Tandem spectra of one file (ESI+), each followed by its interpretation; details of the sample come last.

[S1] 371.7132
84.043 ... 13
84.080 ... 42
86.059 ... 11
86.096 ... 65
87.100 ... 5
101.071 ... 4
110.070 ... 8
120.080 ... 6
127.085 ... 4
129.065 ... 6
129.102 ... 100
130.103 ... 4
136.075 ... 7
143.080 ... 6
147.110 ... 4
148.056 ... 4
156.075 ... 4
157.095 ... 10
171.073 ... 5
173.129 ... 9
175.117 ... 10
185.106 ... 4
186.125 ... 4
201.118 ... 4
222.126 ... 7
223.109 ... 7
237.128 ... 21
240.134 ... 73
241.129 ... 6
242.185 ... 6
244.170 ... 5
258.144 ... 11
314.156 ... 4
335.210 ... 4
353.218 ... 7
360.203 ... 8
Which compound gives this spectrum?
Small ions: 86.096 C5H12N+, 86.059 C4H8NO+, 84.080 C5H10N+. Retention 1.4 min.

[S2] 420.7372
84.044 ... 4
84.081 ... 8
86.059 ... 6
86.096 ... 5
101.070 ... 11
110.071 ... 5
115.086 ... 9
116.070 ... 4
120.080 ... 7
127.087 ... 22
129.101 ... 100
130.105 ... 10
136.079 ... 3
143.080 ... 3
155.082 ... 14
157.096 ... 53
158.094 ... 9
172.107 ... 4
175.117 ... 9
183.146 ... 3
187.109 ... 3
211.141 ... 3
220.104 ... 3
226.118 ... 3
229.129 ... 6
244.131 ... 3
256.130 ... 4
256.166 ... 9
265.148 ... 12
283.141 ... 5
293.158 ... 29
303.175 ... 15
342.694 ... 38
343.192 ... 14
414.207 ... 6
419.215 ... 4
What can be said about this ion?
Small ions: 127.087 C6H11N2O+, 115.086 C5H11N2O+, 101.070 C4H9N2O+, 86.096 C5H12N+, 86.059 C4H8NO+, 84.081 C5H10N+. Retention 1.0 min.

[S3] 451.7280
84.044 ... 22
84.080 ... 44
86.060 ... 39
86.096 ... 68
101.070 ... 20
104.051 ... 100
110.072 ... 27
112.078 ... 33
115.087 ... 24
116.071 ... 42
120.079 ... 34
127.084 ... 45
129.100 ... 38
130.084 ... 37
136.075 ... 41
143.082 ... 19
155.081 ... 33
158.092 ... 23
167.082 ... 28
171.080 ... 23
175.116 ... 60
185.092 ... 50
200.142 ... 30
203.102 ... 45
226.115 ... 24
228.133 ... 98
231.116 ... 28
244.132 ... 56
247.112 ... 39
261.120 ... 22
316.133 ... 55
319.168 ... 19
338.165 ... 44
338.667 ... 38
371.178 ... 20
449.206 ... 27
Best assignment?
Small ions: 116.071 C5H10NO2+, 115.087 C5H11N2O+, 101.070 C4H9N2O+, 86.096 C5H12N+, 86.060 C4H8NO+, 84.080 C5H10N+, 84.044 C4H6NO+. Retention 1.5 min.

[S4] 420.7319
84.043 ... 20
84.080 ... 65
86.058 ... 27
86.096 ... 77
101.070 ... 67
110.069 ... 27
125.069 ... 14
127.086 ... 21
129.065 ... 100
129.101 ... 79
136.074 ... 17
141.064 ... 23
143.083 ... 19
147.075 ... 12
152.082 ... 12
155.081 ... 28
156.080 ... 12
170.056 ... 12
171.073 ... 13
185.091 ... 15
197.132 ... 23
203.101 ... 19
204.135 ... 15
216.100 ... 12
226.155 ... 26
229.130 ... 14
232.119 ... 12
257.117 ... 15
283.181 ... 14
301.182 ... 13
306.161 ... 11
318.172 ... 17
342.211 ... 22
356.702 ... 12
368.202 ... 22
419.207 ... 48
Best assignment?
Small ions: 156.080 C11H10N+, 147.075 C5H11N2O3+, 129.065 C5H9N2O2+, 101.070 C4H9N2O+, 86.096 C5H12N+, 84.080 C5H10N+. Retention 1.5 min.

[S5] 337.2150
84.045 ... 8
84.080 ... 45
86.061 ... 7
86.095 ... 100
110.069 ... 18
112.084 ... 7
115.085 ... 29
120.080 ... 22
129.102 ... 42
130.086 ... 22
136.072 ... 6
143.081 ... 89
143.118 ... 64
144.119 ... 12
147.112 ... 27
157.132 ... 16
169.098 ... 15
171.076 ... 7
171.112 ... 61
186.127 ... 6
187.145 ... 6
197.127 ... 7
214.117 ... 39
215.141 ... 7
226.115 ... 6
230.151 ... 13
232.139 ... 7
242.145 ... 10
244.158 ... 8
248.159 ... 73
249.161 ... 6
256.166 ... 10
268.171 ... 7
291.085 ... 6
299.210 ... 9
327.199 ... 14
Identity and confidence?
Small ions: 147.112 C6H15N2O2+, 143.118 C7H15N2O+, 115.085 C5H11N2O+, 86.095 C5H12N+, 86.061 C4H8NO+, 84.080 C5H10N+, 84.045 C4H6NO+. Retention 1.0 min.

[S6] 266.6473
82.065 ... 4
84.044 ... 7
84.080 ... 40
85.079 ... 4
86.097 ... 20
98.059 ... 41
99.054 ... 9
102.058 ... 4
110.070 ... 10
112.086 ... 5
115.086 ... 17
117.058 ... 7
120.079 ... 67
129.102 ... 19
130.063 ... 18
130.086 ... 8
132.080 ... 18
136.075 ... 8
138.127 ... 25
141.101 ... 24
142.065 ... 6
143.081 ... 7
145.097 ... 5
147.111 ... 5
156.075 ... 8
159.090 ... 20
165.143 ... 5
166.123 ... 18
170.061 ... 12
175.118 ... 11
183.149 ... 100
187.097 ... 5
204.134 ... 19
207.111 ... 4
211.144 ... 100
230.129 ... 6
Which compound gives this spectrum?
Unassigned. Retention 0.7 min.

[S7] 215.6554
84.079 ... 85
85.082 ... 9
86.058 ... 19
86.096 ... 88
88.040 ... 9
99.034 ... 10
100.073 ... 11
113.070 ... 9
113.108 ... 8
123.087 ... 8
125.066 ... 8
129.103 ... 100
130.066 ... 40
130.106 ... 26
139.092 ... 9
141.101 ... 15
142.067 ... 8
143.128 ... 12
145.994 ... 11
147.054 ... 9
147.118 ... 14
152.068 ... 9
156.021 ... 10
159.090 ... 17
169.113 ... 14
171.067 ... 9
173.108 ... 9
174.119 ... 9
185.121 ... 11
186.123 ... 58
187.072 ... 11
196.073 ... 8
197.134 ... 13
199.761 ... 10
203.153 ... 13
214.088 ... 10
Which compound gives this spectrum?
Unknown. Retention 1.2 min.

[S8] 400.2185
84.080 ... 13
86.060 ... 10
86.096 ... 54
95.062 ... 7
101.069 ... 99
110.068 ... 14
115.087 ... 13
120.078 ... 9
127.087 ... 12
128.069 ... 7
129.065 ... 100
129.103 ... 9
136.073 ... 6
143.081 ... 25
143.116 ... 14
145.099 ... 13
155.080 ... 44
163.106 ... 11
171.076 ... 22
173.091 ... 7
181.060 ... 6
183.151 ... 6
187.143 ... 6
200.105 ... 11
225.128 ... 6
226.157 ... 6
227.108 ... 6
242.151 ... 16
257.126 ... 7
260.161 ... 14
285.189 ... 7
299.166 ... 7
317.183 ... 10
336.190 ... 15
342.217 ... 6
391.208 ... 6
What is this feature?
Small ions: 163.106 C6H15N2O3+, 127.087 C6H11N2O+, 115.087 C5H11N2O+, 101.069 C4H9N2O+, 86.096 C5H12N+, 86.060 C4H8NO+, 84.080 C5H10N+. Retention 1.1 min.

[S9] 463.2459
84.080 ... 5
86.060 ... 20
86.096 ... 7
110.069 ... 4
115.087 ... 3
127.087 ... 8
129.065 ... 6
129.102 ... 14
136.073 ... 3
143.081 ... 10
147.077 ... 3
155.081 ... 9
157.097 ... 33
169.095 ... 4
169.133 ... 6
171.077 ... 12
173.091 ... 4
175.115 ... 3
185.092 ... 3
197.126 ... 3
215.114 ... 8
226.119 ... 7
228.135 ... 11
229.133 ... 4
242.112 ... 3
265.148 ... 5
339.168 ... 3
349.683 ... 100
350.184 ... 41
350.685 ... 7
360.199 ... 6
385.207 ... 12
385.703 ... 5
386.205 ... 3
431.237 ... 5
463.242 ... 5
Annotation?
Small ions: 127.087 C6H11N2O+, 86.096 C5H12N+, 86.060 C4H8NO+, 84.080 C5H10N+. Retention 0.7 min.

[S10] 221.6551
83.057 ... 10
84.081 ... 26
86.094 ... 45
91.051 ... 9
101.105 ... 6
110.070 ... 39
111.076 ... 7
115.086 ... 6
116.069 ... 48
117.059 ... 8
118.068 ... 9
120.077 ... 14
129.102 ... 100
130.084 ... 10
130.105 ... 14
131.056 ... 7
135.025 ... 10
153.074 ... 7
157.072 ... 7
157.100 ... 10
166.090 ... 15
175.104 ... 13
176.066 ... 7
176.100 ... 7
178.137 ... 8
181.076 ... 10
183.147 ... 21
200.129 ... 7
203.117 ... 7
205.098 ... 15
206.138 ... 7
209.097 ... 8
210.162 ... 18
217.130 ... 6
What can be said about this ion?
No confident match or formula. Retention 1.4 min.

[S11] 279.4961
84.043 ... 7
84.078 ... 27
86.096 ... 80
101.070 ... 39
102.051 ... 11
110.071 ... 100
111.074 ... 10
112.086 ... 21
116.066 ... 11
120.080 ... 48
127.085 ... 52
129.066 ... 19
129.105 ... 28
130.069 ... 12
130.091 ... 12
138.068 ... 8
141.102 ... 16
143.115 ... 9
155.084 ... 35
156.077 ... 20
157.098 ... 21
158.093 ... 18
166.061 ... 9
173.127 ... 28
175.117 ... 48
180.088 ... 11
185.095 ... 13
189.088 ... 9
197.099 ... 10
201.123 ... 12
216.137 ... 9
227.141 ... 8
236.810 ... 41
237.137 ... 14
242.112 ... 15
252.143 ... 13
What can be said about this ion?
Not annotated. Retention 1.1 min.

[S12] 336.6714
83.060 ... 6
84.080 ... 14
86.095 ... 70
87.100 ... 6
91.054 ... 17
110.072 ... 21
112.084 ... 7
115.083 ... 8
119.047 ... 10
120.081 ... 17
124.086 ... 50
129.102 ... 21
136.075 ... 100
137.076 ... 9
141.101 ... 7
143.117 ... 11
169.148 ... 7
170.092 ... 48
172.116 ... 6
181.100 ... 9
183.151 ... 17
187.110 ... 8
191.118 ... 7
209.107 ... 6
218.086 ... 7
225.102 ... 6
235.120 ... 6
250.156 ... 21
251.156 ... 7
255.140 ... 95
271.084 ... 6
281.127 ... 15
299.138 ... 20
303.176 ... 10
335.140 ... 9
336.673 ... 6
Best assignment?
Small ions: 91.054 C7H7+, 86.095 C5H12N+, 84.080 C5H10N+, 83.060 C4H7N2+. Retention 1.7 min.

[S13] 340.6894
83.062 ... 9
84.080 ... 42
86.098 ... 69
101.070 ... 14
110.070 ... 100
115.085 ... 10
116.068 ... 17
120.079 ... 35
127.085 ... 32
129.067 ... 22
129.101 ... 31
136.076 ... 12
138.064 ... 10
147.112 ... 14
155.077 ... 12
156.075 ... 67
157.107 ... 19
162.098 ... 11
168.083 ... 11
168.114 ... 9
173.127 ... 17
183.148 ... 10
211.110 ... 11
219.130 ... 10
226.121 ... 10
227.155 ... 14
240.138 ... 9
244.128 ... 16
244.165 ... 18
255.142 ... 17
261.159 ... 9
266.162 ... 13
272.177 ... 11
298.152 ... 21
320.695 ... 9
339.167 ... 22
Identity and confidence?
Small ions: 136.076 C8H10NO+, 101.070 C4H9N2O+, 84.080 C5H10N+. Retention 1.8 min.

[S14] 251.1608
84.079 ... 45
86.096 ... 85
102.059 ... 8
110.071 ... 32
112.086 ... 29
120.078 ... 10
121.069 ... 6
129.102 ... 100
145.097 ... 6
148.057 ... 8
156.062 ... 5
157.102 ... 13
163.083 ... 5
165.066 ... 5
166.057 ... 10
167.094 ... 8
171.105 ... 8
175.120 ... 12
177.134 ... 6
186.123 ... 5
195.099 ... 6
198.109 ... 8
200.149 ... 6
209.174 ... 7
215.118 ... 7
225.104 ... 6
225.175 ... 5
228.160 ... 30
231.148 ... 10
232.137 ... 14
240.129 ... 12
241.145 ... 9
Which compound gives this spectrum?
Small ions: 86.096 C5H12N+, 84.079 C5H10N+. Retention 1.2 min.

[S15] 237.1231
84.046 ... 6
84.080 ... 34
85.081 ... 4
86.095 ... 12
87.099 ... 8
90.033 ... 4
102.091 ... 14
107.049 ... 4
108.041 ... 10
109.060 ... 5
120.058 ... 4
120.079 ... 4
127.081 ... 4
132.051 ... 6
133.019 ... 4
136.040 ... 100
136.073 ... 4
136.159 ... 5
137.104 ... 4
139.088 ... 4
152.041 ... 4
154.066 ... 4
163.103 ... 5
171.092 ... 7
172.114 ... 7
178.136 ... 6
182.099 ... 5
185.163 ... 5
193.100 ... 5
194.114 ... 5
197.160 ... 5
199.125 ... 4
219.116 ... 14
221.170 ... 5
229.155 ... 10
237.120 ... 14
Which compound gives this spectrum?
The ion is C12H17N2O3+. This scan alone may not settle the call. Retention 1.8 min.

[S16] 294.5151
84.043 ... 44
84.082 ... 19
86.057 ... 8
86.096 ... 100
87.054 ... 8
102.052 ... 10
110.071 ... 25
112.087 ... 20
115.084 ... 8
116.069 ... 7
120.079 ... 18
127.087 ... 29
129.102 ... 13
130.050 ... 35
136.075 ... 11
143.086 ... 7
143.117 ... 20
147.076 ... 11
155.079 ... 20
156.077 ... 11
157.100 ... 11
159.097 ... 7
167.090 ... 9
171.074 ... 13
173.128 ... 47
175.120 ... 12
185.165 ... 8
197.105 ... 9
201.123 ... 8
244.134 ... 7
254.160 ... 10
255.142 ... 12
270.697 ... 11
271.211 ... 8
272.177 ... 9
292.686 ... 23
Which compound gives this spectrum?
Small ions: 87.054 C3H7N2O+, 86.096 C5H12N+. Retention 1.3 min.

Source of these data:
Organism listed for the study: Homo sapiens
Instrument: maXis
Study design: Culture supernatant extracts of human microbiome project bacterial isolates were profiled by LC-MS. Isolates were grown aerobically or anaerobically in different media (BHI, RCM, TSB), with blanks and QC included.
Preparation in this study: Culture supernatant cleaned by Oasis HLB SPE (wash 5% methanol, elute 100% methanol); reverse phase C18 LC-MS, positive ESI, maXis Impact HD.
Sample metadata: extract: SPE, 100% methanol elution; method: C18 reverse phase, positive ESI, maXis Impact HD; setting: aerobic; strain: Klebsiella oxytoca MIT 10-5248; medium: reinforced clostridial medium; material: culture supernatant
Title: HMP cultures full set
Repository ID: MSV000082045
